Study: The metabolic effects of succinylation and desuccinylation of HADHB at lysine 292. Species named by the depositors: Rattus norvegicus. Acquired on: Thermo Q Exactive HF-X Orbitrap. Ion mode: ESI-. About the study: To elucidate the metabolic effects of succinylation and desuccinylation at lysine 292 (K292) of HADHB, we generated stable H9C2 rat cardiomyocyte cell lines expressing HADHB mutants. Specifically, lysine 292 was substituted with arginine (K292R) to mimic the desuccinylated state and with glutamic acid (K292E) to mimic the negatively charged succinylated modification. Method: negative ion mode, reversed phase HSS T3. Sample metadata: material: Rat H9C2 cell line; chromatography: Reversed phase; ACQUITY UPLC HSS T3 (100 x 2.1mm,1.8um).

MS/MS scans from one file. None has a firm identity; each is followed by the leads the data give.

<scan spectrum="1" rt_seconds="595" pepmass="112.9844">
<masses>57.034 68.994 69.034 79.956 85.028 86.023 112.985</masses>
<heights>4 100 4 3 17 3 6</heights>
<annotation>"" "CF3- (loss of CO2)" "" "" "" "" "C2F3O2- precursor"</annotation>
</scan>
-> Ion formula probably C2F3O2-. The call may need more than this one scan.
Candidates for C2HF3O2 [M-H]-, with the chance of each: Trifluoroacetic acid, O=C(O)C(F)(F)F 0.52; something else 0.48

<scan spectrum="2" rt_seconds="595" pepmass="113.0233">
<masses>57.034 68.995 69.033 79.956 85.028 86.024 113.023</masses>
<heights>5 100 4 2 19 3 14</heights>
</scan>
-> Ion C5H5O3-, likely [M-H]- of C5H6O3; structure open.

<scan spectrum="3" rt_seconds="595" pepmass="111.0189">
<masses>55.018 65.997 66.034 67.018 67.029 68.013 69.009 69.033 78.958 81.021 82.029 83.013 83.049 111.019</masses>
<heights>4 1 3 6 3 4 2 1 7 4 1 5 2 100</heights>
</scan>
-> Ion C4H3N2O2-, likely [M-H]- of C4H4N2O2; structure open.

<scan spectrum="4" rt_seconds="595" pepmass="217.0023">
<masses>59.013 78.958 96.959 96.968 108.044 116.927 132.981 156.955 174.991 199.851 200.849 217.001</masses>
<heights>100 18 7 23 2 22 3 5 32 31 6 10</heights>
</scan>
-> Neutral losses: C2H2O to 174.991. Low-mass fragments fit 59.013 C2H3O2-.

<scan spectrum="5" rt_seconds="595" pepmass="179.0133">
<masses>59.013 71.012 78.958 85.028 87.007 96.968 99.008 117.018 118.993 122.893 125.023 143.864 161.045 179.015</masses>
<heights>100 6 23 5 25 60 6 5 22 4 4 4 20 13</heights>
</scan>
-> Neutral losses: C2H4O2 to 118.993. Low-mass fragments fit 99.008 C4H3O3-, 87.007 C3H3O3-, 71.012 C3H3O2-, 59.013 C2H3O2-.

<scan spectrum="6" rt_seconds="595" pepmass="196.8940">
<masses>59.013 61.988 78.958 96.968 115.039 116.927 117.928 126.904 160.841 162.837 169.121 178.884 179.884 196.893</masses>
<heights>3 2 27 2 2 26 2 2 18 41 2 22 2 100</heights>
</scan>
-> Reads as inorganic or metal-containing ion.

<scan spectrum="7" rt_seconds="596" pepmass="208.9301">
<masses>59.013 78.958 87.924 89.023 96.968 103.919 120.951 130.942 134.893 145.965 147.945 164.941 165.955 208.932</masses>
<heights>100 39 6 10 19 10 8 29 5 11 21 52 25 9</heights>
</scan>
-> Reads as inorganic or metal-containing ion.

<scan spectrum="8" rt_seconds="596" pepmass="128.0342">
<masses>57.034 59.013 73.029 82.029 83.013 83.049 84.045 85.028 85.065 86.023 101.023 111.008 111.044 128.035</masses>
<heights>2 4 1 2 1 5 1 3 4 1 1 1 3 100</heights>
<annotation>"C3H5O- (loss of C2HNO2)" "C2H3O2- (loss of C3H3NO)" "C3H5O2- (loss of C2HNO)" "C4H4NO- (loss of CH2O2)" "C4H3O2- (loss of CH3NO)" "" "C4H6NO- (loss of CO2)" "C4H5O2- (loss of HNCO)" "" "C3H4NO2- (loss of C2H2O)" "C4H5O3- (loss of HCN)" "C5H3O3- (loss of NH3)" "" "C5H6NO3- precursor"</annotation>
</scan>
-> Composition C5H6NO3-; not identified further.

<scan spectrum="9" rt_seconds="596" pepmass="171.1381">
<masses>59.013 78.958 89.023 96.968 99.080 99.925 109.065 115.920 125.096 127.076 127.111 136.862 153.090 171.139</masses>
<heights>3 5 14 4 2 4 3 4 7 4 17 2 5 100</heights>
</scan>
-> Ion C10H19O2-, likely [M-H]- of C10H20O2; structure open.

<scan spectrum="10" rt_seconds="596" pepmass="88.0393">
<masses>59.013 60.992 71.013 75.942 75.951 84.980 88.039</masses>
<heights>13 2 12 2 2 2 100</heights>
<annotation>"C2H3O2- (loss of CH3N)" "" "C3H3O2- (loss of NH3)" "" "" "" "C3H6NO2- precursor"</annotation>
</scan>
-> Ion C3H6NO2-, likely [M-H]- of C3H7NO2; structure open.

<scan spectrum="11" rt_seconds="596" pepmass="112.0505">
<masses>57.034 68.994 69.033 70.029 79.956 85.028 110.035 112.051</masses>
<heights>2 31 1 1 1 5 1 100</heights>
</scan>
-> Ion formula probably C4H6N3O-.

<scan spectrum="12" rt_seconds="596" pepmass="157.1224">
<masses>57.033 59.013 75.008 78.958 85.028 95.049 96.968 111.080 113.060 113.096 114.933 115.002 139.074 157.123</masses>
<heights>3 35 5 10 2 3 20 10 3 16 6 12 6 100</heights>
<annotation>"C3H5O- (loss of C6H12O)" "C2H3O2- (loss of C7H14)" "" "" "C4H5O2- (loss of C5H12)" "C6H7O- (loss of C3H10O)" "" "C7H11O- (loss of C2H6O)" "C6H9O2- (loss of C3H8)" "C7H13O- (loss of C2H4O)" "" "" "" "C9H17O2- precursor"</annotation>
</scan>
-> Ion C9H17O2-, likely [M-H]- of C9H18O2; structure open.

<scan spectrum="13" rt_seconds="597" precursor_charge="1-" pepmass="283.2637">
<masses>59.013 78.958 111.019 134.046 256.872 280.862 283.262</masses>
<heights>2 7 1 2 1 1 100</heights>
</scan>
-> Ion C18H35O2-, likely [M-H]- of C18H36O2; structure open.

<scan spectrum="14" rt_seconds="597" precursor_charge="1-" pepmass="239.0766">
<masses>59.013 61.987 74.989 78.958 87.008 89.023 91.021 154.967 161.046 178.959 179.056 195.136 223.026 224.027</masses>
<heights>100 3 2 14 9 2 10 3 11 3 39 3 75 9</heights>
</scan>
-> Ion formula probably C8H15O8-. Another ion of the same compound would help confirm this.

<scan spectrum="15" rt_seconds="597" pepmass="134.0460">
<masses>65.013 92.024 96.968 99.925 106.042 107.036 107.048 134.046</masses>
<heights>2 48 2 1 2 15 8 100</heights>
<annotation>"" "C4H2N3- (loss of CH2N2)" "" "" "" "C4H3N4- (loss of HCN)" "" "C5H4N5- precursor"</annotation>
</scan>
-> Ion formula probably C5H4N5-. The call may need more than this one scan.
Candidates for C5H5N5 [M-H]-, with the chance of each: Adenine, Nc1nc[nH]c2ncnc1-2 0.27; something else 0.73

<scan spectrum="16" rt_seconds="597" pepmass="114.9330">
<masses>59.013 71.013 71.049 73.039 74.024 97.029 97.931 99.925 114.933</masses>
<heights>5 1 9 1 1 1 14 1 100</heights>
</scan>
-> No confident match or formula.

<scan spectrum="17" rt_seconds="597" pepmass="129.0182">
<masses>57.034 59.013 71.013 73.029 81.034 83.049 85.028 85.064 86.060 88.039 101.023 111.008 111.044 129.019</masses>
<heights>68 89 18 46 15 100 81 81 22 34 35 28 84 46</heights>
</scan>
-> Composition C5H5O4-; not identified further.

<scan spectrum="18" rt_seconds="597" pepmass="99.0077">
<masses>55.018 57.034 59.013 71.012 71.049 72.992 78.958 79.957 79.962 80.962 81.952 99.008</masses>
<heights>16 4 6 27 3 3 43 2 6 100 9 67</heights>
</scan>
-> Ion C4H3O3-, likely [M-H]- of C4H4O3; structure open.

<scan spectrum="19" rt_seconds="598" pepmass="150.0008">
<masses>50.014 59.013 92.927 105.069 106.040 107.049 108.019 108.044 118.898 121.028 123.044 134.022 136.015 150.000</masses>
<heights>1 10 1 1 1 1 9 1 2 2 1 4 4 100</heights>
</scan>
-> Unknown.

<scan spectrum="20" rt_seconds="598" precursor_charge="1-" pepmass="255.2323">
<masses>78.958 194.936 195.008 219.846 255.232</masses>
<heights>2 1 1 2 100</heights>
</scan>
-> Ion formula probably C16H31O2-.

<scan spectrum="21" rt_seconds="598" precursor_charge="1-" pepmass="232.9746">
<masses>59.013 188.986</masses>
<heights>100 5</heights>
<annotation>"C2H3O2- (loss of C7H4Cl2O)" "C8H7Cl2O- (loss of CO2)"</annotation>
</scan>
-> Ion C9H7Cl2O3-, likely [M-H]- of C9H8Cl2O3; structure open.

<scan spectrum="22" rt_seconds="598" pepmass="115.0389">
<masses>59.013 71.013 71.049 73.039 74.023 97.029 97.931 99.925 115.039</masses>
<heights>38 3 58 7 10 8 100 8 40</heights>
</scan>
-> Ion C5H7O3-, likely [M-H]- of C5H8O3; structure open.

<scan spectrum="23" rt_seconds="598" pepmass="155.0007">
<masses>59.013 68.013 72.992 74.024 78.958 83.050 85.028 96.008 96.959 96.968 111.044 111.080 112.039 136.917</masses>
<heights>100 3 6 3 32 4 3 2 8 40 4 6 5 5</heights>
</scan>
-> Low-mass fragments fit 59.013 C2H3O2-.

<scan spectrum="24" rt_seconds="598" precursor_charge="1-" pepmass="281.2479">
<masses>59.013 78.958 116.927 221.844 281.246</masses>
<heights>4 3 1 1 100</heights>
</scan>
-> Tentatively the lipid FA 18:1 (C18H34O2, [M-H]-).

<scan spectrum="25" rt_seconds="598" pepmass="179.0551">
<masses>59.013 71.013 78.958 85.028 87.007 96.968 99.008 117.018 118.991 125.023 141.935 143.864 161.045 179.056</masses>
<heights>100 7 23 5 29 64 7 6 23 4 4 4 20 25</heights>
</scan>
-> Likely myo-Inositol, OC1C(O)C(O)C(O)C(O)C1O or a close isomer (C6H12O6, [M-H]-).

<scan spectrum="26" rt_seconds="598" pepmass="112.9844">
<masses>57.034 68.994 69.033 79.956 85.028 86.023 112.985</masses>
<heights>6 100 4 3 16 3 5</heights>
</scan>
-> Neutral losses: CO2 to 68.994.

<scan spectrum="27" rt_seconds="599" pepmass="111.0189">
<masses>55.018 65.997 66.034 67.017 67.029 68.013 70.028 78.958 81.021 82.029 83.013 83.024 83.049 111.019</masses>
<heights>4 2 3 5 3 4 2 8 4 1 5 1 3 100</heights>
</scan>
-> Ion C4H3N2O2-, likely [M-H]- of C4H4N2O2; structure open.

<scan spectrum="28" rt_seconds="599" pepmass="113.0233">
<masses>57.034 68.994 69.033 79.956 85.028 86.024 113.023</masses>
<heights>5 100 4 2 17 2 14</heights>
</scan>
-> Ion C5H5O3-, likely [M-H]- of C5H6O3; structure open.

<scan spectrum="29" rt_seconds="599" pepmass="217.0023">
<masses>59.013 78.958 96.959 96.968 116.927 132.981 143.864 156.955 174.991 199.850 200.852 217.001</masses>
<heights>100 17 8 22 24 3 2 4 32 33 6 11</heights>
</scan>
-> Neutral losses: C2H2O to 174.991. Low-mass fragments fit 59.013 C2H3O2-.
